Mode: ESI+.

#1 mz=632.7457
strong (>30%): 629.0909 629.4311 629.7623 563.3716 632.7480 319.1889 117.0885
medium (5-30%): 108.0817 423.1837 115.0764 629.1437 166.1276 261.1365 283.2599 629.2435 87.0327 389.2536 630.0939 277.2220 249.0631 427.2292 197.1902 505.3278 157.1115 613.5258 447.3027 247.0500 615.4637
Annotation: By mass alone: 115.0764 C6H11O2+, 108.0817 C7H10N+. Formula: undetermined. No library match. Observed at 430 s.

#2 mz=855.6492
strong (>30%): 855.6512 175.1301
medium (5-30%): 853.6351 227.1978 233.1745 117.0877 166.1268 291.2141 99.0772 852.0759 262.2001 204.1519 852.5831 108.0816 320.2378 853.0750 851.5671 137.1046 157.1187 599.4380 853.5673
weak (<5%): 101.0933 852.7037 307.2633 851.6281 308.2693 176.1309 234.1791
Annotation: By mass alone: 108.0816 C7H10N+. Formula: undetermined. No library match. Observed at 398 s.

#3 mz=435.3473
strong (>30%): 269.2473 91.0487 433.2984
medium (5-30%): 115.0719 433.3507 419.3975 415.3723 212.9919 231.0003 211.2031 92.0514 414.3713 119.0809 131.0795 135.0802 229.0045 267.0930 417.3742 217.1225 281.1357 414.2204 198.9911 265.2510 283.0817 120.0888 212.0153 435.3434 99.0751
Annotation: Tentative composition C27H47O4+. Much of the strong signal is not assigned to this ion. Observed at 376 s.

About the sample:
Species: Homo sapiens
Mass spectrometer: maXis
Sample: material: skin; clinical group: healthy
Dataset: DrugMetabolism
MassIVE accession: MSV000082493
